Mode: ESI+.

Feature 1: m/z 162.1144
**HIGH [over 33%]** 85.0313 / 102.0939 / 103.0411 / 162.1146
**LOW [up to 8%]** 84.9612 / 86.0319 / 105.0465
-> Mass differences fit C3H9N to 103.0411, C2H4O2 to 102.0939. Retention 0.3 min.

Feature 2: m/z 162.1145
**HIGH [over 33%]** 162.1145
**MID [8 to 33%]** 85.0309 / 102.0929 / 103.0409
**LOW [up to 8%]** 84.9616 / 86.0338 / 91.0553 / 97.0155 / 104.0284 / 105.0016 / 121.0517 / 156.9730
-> Mass differences fit C3H9N to 103.0409, C2H4O2 to 102.0929. Small ions: 102.0929 C5H12NO+. Retention 0.3 min.

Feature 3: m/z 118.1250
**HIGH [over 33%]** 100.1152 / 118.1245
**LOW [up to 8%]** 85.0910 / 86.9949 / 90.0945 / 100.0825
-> Mass differences fit H2O to 100.1152, C2H4 to 90.0945. Retention 0.3 min.

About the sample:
Species: Mus musculus
MS platform: maXis
Preparation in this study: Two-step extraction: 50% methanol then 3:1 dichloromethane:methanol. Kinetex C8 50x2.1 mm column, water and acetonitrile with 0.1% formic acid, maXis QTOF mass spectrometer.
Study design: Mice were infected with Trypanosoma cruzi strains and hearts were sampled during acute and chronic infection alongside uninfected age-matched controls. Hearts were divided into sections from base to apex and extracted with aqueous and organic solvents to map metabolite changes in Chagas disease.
This injection: material: heart tissue; health: chronic Trypanosoma cruzi infection (Chagas disease)
Data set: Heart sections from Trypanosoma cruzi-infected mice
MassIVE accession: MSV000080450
